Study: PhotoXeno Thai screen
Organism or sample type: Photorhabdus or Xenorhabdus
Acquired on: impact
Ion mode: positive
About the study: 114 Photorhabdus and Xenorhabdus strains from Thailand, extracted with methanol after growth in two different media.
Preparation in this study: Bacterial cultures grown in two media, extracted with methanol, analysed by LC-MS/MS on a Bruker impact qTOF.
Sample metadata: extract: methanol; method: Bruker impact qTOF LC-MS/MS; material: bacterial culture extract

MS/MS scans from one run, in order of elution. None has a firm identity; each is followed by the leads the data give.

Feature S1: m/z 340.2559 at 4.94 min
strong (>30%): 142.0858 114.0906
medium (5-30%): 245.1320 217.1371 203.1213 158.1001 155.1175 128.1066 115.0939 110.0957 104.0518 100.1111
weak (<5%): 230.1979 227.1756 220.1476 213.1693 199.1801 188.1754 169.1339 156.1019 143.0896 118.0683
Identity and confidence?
Fragments with one fitting formula: 100.1111 C6H14N+. Tentative formulas, best first: C18H34N3O3+ (63% of fragment height). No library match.

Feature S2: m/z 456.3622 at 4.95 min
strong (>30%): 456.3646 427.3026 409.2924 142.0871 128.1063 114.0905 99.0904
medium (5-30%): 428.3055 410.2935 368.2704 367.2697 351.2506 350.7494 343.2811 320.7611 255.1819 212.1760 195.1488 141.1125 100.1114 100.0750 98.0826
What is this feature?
Fragments with one fitting formula: 142.0871 C7H12NO2+, 100.1114 C6H14N+, 99.0904 C5H11N2+. No confident formula. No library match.

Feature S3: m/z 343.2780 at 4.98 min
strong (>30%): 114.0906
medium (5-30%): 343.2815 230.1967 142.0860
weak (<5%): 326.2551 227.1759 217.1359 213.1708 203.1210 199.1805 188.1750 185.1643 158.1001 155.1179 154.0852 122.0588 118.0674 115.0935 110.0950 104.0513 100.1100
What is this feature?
Tentative composition C16H35N6O2+. A better scan would help confirm this. Estimated probability 0.77.
Annotated peaks: 100.1100 = C6H14N+; 114.0906 = C6H12NO+; 142.0860 = C7H12NO2+; 155.1179 = C8H15N2O+; 185.1643 = C10H21N2O+; 213.1708 = C10H21N4O+; 230.1967 = C10H24N5O+; 343.2815 = C16H35N6O2+ (precursor)

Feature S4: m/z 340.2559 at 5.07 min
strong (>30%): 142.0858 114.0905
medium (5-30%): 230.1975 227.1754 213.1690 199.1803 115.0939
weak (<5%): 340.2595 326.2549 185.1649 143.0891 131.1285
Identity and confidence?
Tentative formulas, best first: C18H34N3O3+ (87% of fragment height). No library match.

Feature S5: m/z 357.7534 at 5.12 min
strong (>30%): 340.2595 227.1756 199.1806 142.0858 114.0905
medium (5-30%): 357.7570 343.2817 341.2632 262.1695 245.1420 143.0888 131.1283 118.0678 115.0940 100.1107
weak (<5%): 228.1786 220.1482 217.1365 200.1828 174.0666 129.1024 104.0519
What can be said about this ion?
Fragments with one fitting formula: 131.1283 C5H15N4+, 100.1107 C6H14N+. No confident formula. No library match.

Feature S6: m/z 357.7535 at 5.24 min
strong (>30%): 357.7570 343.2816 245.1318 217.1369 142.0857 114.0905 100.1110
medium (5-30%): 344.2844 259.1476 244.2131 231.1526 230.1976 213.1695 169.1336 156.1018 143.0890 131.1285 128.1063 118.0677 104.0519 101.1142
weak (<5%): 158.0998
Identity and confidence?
Fragments with one fitting formula: 131.1285 C5H15N4+, 100.1110 C6H14N+. No confident formula. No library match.

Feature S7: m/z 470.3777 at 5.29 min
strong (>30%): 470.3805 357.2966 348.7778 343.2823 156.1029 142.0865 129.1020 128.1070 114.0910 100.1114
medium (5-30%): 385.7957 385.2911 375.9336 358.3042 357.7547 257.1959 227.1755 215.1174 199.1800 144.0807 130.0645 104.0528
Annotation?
Fragments with one fitting formula: 156.1029 C8H14NO2+, 100.1114 C6H14N+. No confident formula. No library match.

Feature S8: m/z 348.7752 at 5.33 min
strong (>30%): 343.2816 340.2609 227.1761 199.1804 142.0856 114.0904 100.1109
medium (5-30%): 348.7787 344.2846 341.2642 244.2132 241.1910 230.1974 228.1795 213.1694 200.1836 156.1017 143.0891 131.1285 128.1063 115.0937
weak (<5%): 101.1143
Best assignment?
Fragments with one fitting formula: 131.1285 C5H15N4+, 100.1109 C6H14N+. No confident formula. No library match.

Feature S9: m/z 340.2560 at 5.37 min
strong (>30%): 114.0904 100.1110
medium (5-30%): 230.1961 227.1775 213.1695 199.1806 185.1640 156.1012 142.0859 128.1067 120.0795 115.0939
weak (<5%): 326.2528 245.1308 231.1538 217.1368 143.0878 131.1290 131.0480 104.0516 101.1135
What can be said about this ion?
Fragments with one fitting formula: 100.1110 C6H14N+. Tentative formulas, best first: C18H34N3O3+ (83% of fragment height). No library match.

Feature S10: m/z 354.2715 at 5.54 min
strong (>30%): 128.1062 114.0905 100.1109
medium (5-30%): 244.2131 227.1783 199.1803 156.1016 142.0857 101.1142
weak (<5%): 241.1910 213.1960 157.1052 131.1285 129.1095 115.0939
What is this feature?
Fragments with one fitting formula: 100.1109 C6H14N+. Tentative formulas, best first: C19H36N3O3+ (83% of fragment height). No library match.

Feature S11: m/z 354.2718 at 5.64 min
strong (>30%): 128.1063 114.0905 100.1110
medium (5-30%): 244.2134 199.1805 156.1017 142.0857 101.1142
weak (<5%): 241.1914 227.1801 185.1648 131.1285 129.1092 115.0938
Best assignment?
Fragments with one fitting formula: 100.1110 C6H14N+. Tentative formulas, best first: C19H36N3O3+ (81% of fragment height). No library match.

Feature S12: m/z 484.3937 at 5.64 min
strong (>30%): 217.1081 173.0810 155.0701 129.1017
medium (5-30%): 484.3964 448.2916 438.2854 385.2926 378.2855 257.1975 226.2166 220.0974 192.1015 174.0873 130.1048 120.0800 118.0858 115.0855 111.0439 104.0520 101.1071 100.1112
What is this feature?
Fragments with one fitting formula: 118.0858 C5H12NO2+, 115.0855 C5H11N2O+, 101.1071 C5H13N2+, 100.1112 C6H14N+. No confident formula. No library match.

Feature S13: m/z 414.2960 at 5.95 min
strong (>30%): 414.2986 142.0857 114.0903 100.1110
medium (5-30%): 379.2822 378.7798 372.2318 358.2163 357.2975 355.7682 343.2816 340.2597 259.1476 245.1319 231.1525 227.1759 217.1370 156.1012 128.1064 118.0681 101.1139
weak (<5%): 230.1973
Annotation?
Fragments with one fitting formula: 100.1110 C6H14N+. Tentative formulas, best first: C26H40NO3+ (56% of fragment height). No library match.

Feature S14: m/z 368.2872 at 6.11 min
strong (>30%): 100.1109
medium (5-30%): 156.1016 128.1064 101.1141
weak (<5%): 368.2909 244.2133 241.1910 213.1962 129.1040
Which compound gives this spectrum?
Fragments with one fitting formula: 100.1109 C6H14N+. Tentative formulas, best first: C20H38N3O3+ (86% of fragment height). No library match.

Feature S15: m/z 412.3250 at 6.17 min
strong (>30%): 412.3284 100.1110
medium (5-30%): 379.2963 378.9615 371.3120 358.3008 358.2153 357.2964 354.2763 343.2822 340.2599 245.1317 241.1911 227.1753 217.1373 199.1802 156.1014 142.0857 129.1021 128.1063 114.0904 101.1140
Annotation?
Fragments with one fitting formula: 100.1110 C6H14N+. No confident formula. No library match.

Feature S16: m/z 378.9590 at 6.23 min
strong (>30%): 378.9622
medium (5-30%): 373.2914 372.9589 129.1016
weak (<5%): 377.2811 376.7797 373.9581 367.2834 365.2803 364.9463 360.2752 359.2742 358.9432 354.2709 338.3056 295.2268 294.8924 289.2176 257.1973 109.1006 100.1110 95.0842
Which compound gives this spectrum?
Fragments with one fitting formula: 100.1110 C6H14N+. No confident formula. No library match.

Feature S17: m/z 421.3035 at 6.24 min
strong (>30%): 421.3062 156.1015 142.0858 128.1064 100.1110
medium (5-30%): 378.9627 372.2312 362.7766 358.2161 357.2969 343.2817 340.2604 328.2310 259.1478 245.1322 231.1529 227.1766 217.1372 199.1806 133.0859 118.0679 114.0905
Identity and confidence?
Fragments with one fitting formula: 100.1110 C6H14N+. No confident formula. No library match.

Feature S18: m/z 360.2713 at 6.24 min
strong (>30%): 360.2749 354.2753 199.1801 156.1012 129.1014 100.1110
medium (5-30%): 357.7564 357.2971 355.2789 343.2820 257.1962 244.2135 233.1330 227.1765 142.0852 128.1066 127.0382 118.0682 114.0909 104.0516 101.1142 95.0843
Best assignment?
Fragments with one fitting formula: 100.1110 C6H14N+. No confident formula. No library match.

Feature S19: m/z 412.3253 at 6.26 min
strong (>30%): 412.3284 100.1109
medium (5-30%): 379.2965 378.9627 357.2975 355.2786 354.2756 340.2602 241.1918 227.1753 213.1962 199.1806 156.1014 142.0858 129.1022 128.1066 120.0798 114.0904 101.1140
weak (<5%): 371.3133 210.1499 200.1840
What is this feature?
Fragments with one fitting formula: 100.1109 C6H14N+. No confident formula. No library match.

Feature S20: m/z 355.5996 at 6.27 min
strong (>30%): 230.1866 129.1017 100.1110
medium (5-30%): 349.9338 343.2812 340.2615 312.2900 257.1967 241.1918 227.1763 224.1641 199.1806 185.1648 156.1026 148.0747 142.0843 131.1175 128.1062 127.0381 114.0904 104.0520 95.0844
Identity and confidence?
Fragments with one fitting formula: 100.1110 C6H14N+. No confident formula. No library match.

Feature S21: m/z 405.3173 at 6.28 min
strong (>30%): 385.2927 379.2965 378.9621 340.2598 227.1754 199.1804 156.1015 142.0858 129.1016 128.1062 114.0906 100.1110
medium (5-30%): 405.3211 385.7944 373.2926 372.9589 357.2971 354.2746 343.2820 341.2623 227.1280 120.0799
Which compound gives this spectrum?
Losses from the precursor: CH4O to 373.2926. Fragments with one fitting formula: 100.1110 C6H14N+. No confident formula. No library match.

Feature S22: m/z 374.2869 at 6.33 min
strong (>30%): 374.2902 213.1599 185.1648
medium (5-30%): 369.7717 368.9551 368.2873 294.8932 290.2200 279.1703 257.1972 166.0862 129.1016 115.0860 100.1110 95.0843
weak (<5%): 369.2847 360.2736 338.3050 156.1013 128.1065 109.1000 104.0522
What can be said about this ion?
Fragments with one fitting formula: 115.0860 C5H11N2O+, 100.1110 C6H14N+. No confident formula. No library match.
